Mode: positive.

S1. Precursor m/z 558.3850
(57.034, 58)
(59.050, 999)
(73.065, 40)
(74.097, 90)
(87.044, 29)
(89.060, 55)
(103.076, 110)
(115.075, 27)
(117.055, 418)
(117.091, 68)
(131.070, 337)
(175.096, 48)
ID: Ion C26H56NO11+, likely [M+NH4]+ of C26H52O11; structure open. It comes off at 7.1 min.
Peak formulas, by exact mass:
- 57.034 = C3H5O+
- 59.050 = C3H7O+
- 73.065 = C4H9O+
- 89.060 = C4H9O2+
- 103.076 = C5H11O2+
- 117.055 = C5H9O3+
- 117.091 = C6H13O2+
- 131.070 = C6H11O3+
- 175.096 = C8H15O4+
Candidates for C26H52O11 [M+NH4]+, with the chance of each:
- CC(O)COC(C)COC(C)COC(C)COC(C)COC(C)COC(C)COC(C)COCC(=O)O (in silico): 0.11
- CC(CO)OCC(C)OCC(C)OCC(C)OCC(C)OCC(C)OCC(C)OCC(C)OCC(=O)O (in silico): 0.03
- not listed: 0.86

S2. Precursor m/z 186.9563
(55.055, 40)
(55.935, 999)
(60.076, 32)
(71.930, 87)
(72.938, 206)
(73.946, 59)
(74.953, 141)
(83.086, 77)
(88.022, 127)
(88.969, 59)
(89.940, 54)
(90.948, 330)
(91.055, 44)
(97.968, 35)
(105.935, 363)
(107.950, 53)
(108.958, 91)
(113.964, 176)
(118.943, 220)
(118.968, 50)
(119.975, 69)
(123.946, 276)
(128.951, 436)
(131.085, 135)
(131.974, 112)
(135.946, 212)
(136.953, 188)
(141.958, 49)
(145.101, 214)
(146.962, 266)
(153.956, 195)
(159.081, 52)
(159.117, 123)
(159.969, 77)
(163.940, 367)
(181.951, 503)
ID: Reads as inorganic or metal-containing ion. It comes off at 7.1 min.

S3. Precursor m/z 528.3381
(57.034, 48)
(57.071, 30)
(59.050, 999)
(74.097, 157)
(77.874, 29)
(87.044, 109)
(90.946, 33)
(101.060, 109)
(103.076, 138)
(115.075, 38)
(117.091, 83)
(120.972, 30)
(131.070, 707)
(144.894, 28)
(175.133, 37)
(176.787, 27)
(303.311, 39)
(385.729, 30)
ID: Ion C24H50NO11+, likely [M+NH4]+ of C24H46O11; structure open. It comes off at 7.1 min.
Peak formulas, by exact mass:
- 57.034 = C3H5O+
- 59.050 = C3H7O+
- 87.044 = C4H7O2+
- 101.060 = C5H9O2+
- 103.076 = C5H11O2+
- 117.091 = C6H13O2+
- 131.070 = C6H11O3+

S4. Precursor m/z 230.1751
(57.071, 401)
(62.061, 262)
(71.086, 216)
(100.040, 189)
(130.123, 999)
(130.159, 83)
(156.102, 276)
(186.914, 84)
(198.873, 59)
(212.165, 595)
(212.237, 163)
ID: [M+H]+ of C12H23NO3, probably Icaridin, CCC(C)OC(=O)N1CCCCC1CCO. It comes off at 7.1 min.
Peak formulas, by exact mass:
- 57.071 = C4H9+ (piece *C(C)CC)
- 62.061 = C2H8NO+
- 71.086 = C5H11+
- 100.040 = C4H6NO2+
- 130.123 = C7H16NO+ (piece *N1CCCCC1CCO)
- 130.159 = C8H20N+
- 156.102 = C8H14NO2+ (piece *C(=O)N1CCCCC1CCO)
- 212.165 = C12H22NO2+
Candidates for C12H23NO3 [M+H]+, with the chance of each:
- Icaridin, CCC(C)OC(=O)N1CCCCC1CCO: 0.72
- not listed: 0.28

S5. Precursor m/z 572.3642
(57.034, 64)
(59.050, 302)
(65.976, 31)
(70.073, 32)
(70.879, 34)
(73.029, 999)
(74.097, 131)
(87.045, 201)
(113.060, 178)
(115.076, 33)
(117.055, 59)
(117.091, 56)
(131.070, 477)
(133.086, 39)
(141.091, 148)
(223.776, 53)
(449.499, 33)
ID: Tentative composition C26H54NO12+. It comes off at 7.2 min.
Peak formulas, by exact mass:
- 57.034 = C3H5O+
- 59.050 = C3H7O+
- 73.029 = C3H5O2+
- 87.045 = C4H7O2+
- 113.060 = C6H9O2+
- 117.055 = C5H9O3+
- 117.091 = C6H13O2+
- 131.070 = C6H11O3+
- 141.091 = C8H13O2+

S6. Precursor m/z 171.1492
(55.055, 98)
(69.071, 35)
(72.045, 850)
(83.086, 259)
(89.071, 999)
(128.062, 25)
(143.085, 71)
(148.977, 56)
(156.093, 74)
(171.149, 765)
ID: Ion C9H19N2O+, likely [M+H]+ of C9H18N2O; structure open. It comes off at 7.2 min.
Peak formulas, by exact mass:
- 55.055 = C4H7+
- 72.045 = C3H6NO+
- 83.086 = C6H11+
- 89.071 = C3H9N2O+
- 171.149 = C9H19N2O+ (precursor)
Candidates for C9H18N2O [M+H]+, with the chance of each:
- 3-Cyclohexyl-1,1-dimethylurea, CN(C)C(=O)NC1CCCCC1: 0.24
- not listed: 0.76

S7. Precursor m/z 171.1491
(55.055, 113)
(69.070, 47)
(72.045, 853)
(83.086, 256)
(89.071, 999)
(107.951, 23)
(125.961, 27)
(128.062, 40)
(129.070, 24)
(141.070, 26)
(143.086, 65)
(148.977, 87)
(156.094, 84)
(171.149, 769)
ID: Ion C9H19N2O+, likely [M+H]+ of C9H18N2O; structure open. It comes off at 7.0 min.
Peak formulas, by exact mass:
- 55.055 = C4H7+
- 69.070 = C5H9+
- 72.045 = C3H6NO+
- 83.086 = C6H11+
- 89.071 = C3H9N2O+
- 171.149 = C9H19N2O+ (precursor)
Candidates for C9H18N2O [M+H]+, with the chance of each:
- 3-Cyclohexyl-1,1-dimethylurea, CN(C)C(=O)NC1CCCCC1: 0.23
- not listed: 0.77

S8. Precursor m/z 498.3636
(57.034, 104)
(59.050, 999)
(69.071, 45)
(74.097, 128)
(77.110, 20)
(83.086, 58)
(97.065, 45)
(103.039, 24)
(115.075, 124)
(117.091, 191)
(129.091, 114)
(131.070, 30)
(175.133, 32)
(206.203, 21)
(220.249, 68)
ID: Ion C24H52NO9+, likely [M+NH4]+ of C24H48O9; structure open. Class: Organooxygen compounds. This scan alone may not settle the call. It comes off at 7.2 min.
Peak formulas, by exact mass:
- 57.034 = C3H5O+
- 59.050 = C3H7O+
- 69.071 = C5H9+
- 83.086 = C6H11+
- 97.065 = C6H9O+
- 115.075 = C6H11O2+
- 117.091 = C6H13O2+
- 129.091 = C7H13O2+

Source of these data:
Source given for the study: environmental samples
Mass spectrometer: Q Exactive HF
Preparation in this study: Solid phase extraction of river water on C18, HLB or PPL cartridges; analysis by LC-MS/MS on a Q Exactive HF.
Material: river water dissolved organic matter
Extract: C18 solid phase extraction
Project: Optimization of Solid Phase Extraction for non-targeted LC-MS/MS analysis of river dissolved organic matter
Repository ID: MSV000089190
